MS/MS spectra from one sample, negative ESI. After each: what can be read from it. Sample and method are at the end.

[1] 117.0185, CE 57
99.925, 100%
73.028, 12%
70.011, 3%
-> Likely inorganic or metal-containing ion. The spectrum may be mixed. Eluted at 3.3 min.

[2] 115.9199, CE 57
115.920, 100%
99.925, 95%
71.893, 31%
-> Likely inorganic or metal-containing ion. This scan alone may not settle the call. The spectrum may be mixed. Eluted at 3.3 min.

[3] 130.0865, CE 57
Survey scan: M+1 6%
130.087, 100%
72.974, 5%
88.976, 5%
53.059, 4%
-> Tentative composition C6H12NO2-. Eluted at 3.3 min.

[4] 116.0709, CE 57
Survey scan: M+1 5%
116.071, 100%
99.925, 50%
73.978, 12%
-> Ion formula C5H10NO2-; adduct and structure open. This scan alone may not settle the call. Eluted at 3.4 min.

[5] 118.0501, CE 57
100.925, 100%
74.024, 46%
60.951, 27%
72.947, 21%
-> Tentative composition C4H8NO3-. Eluted at 3.4 min.

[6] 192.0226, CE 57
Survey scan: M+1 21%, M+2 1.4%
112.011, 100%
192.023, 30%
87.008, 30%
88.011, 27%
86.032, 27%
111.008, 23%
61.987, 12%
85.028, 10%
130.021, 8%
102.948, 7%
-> Ion formula C6H7O7-; adduct and structure open. The selected precursor is its M+1 isotope peak. Eluted at 3.4 min.

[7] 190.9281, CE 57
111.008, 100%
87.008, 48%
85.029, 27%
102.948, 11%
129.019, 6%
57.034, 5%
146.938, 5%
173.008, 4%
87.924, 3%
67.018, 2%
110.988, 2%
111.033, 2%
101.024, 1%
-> Likely inorganic or metal-containing ion. This scan alone may not settle the call. The spectrum may be mixed. Eluted at 3.4 min.

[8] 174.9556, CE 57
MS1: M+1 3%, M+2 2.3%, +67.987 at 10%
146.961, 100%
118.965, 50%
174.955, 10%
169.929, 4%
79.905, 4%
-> Likely inorganic or metal-containing ion. This scan alone may not settle the call. Eluted at 3.4 min.

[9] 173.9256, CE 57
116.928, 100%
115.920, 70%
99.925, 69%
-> Likely metal adduct ion. Eluted at 3.4 min.

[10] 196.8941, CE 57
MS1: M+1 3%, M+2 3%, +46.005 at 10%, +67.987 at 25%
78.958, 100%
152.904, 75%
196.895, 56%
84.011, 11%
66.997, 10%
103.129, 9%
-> Likely inorganic or metal-containing ion. This scan alone may not settle the call. Eluted at 3.4 min.

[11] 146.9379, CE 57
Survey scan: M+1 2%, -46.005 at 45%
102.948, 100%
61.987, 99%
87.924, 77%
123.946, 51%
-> Likely inorganic or metal-containing ion. Eluted at 3.4 min.

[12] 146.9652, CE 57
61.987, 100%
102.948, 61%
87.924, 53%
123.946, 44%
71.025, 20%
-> Likely inorganic or metal-containing ion. The spectrum may be mixed. Eluted at 3.4 min.

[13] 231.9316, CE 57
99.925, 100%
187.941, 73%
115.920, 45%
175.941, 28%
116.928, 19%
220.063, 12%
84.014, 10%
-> Likely inorganic or metal-containing ion. Eluted at 3.4 min.

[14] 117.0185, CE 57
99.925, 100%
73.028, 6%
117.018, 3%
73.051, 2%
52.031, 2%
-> Tentative composition C4H5O4-. The spectrum may be mixed. Eluted at 3.4 min.

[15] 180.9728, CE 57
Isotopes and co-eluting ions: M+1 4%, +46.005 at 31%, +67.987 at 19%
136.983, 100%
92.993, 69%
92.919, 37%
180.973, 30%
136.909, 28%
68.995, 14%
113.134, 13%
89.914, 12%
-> Likely inorganic or metal-containing ion. Eluted at 3.4 min.

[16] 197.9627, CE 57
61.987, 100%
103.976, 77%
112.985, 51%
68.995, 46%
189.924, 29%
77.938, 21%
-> Probably not a sample metabolite as such: salt cluster ion, C2NO5F3Na-. Eluted at 3.4 min.

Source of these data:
Acquired on: Thermo Q Exactive HF hybrid Orbitrap
Run type: medium control
Medium: Brain Heart Infusion
Dose: 20 µM
Treatment: Moclobemide
Material: bacterial growth medium
This injection: chromatography: HILIC; ACQUITY UPLC BEH Amide (150 x 2.1mm,1.7um)
Study: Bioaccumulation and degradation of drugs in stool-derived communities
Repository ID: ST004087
